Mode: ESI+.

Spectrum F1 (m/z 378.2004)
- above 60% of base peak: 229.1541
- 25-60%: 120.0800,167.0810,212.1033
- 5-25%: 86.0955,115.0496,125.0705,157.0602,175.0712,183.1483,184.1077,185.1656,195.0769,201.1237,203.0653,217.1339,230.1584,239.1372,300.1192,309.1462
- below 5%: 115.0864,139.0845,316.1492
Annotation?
Probably not a sample metabolite as such: magnesium adduct ion, MgC18H30N2O5+. Retention 229 s.

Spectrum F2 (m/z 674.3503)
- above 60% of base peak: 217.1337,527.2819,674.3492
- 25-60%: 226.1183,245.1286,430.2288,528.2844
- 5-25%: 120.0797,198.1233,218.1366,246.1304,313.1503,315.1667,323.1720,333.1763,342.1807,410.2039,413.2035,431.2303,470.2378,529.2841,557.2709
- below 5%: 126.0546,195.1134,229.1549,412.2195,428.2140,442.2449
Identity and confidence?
[M+H]+ of C32H47N7O9; probably CC(C)C(NC(=O)C(CO)NC(=O)C(CCC(N)=O)NC(=O)C1CCCN1C(=O)C1CCCN1C(=O)C(N)Cc1ccccc1)C(=O)O or a near isomer. Likely class: Polypeptides. Retention 231 s.
Assigned peaks: 120.0797 C8H10N+; 126.0546 C6H8NO2+; 195.1134 C10H15N2O2+; 198.1233 C9H16N3O2+; 217.1337 C13H17N2O+; 226.1183 C10H16N3O3+; 229.1549 C11H21N2O3+; 245.1286 C14H17N2O2+; 674.3492 C32H48N7O9+ (precursor)
Ranked candidates for C32H47N7O9 [M+H]+: CC(C)C(NC(=O)C(CO)NC(=O)C(CCC(N)=O)NC(=O)C1CCCN1C(=O)C1CCCN1C(=O)C(N)Cc1ccccc1)C(=O)O (74%); not listed (26%)

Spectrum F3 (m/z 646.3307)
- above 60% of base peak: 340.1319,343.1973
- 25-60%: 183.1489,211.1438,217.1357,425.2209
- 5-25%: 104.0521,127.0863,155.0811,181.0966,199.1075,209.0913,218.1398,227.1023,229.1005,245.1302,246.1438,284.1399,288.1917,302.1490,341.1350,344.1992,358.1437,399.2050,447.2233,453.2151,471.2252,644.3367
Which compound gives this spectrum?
Unassigned. Retention 232 s.

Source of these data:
Organism or sample type: Staphylococcus aureus
MS platform: impact
Study design: Untargeted LC-MS/MS metabolomics of Staphylococcus aureus strains grown in liquid culture in two media, CA-MHB and RPMI with 10% LB. Cultures were sampled at several time points across growth, which supports comparisons of medium and strain.
Strain: LAC
Method: positive polarity, MS2
Medium: CA-MHB
Time: 2.5 h
Study: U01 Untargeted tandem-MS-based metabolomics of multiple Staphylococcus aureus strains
